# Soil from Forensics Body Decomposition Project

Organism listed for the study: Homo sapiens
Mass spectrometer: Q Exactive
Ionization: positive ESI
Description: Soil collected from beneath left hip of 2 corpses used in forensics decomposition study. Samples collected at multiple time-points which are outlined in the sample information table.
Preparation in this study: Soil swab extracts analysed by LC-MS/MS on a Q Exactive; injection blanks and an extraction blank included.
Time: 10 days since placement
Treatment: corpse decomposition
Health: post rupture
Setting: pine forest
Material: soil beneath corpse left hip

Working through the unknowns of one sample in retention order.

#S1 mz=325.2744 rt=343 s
mz=279.2315 intensity=999 assignment=C18H31O2+ (C2H6O lost); mz=95.0859 intensity=878 assignment=C7H11+
mz=81.0704 intensity=830 assignment=C6H9+; mz=135.1168 intensity=752 assignment=C10H15+
mz=121.1013 intensity=744 assignment=C9H13+; mz=153.1272 intensity=691 assignment=C10H17O+
mz=109.1014 intensity=577 assignment=C8H13+; mz=83.0861 intensity=557 assignment=C6H11+
mz=233.2259 intensity=550 assignment=C17H29+ (C3H8O3 lost); mz=107.0858 intensity=520 assignment=C8H11+
mz=93.0703 intensity=472 assignment=C7H9+; mz=186.2215 intensity=380
mz=151.0864 intensity=370; mz=261.2208 intensity=353 assignment=C18H29O+ (C2H8O2 lost)
Which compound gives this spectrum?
C20H37O3+; most likely C20H36O3 as [M+H]+. No structure assigned. Class: Fatty Acyls. Confidence 0.98.

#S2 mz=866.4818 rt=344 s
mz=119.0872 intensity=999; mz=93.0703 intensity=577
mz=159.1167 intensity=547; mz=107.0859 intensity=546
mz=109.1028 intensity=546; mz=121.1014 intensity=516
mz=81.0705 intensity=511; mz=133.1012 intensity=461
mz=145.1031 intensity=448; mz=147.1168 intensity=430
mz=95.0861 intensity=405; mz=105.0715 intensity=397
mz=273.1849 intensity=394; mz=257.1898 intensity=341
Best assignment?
Fragments with one fitting formula: 159.1167 C12H15+, 147.1168 C11H15+, 133.1012 C10H13+, 121.1014 C9H13+, 107.0859 C8H11+, 95.0861 C7H11+, 93.0703 C7H9+, 81.0705 C6H9+.

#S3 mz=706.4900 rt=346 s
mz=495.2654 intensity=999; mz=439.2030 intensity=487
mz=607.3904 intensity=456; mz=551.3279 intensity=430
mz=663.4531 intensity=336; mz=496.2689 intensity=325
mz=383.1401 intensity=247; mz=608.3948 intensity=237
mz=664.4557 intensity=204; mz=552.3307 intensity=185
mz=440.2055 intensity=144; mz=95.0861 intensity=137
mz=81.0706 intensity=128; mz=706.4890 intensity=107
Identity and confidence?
Fragments with one fitting formula: 95.0861 C7H11+, 81.0706 C6H9+.

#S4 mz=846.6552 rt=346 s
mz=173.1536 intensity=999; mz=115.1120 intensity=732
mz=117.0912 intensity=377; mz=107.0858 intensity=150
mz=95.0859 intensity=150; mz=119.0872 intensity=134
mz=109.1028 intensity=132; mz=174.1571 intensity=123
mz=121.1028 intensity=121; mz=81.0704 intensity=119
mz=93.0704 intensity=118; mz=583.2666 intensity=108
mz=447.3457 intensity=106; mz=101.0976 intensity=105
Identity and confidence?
Fragments with one fitting formula: 107.0858 C8H11+, 95.0859 C7H11+, 93.0704 C7H9+, 81.0704 C6H9+.

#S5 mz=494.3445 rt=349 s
mz=494.3434 intensity=999 assignment=C26H49NNaO6+ (precursor); mz=434.3237 intensity=487 assignment=C24H45NNaO4+ (C2H4O2 lost)
mz=283.2632 intensity=177 assignment=C18H35O2+; mz=435.3278 intensity=146
mz=95.0859 intensity=144 assignment=C7H11+; mz=292.2996 intensity=131
mz=109.1015 intensity=131 assignment=C8H13+; mz=81.0705 intensity=112 assignment=C6H9+
mz=121.1012 intensity=86 assignment=C9H13+; mz=107.0858 intensity=85 assignment=C8H11+
mz=412.3410 intensity=74; mz=135.1186 intensity=73
mz=89.0601 intensity=70; mz=97.1016 intensity=69 assignment=C7H13+
What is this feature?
C26H49NNaO6+; most likely C26H49NO6 as [M+Na]+. No structure assigned. Class: Carboxylic acids and derivatives. This ion alone may not settle the call. Confidence 0.86.

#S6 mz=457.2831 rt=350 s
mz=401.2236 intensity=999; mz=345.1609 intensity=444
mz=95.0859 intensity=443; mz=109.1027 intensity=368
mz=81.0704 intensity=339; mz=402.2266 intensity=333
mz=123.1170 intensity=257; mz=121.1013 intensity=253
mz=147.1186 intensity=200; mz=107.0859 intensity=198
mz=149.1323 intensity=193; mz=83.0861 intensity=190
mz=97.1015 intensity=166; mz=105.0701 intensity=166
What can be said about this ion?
Fragments with one fitting formula: 149.1323 C11H17+, 123.1170 C9H15+, 121.1013 C9H13+, 107.0859 C8H11+, 105.0701 C8H9+, 97.1015 C7H13+, 95.0859 C7H11+, 83.0861 C6H11+, 81.0704 C6H9+.

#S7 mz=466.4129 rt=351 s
mz=89.0602 intensity=999; mz=133.0860 intensity=674
mz=95.0860 intensity=297 assignment=C7H11+; mz=109.1015 intensity=251 assignment=C8H13+
mz=85.1017 intensity=247 assignment=C6H13+; mz=81.0704 intensity=245 assignment=C6H9+
mz=173.1324 intensity=228 assignment=C13H17+; mz=239.1490 intensity=225 assignment=C10H23O6+
mz=135.1171 intensity=172 assignment=C10H15+; mz=177.1124 intensity=166
mz=449.3934 intensity=160; mz=83.0861 intensity=156 assignment=C6H11+
mz=97.1026 intensity=146; mz=121.1013 intensity=142 assignment=C9H13+
Which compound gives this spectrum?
Tentatively CCCCCCCCCCCCCCCOCCOCCOCCOCCOCCO or a related isomer (C25H52O6, [M+NH4]+). Class: Organooxygen compounds. Confidence 0.52.
Possible structures for C25H52O6 [M+NH4]+ (probability): CCCCCCCCCCCCCCCOCCOCCOCCOCCOCCO: 0.34; other: 0.66

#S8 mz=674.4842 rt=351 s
mz=227.1275 intensity=999 assignment=C12H19O4+; mz=213.1119 intensity=983 assignment=C11H17O4+
mz=383.2059 intensity=809; mz=401.2165 intensity=603 assignment=C20H33O8+
mz=189.1119 intensity=537 assignment=C9H17O4+; mz=83.0861 intensity=509 assignment=C6H11+
mz=175.0964 intensity=507 assignment=C8H15O4+; mz=125.0961 intensity=452 assignment=C8H13O+
mz=639.4462 intensity=430 assignment=C36H63O9+ (H2O + NH3 lost); mz=483.3673 intensity=378 assignment=C28H51O6+
mz=469.3520 intensity=347 assignment=C27H49O6+; mz=97.1016 intensity=342 assignment=C7H13+
mz=111.0807 intensity=253 assignment=C7H11O+; mz=384.2090 intensity=203
Identity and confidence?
Best ion formula, uncertain: C36H68NO10+.
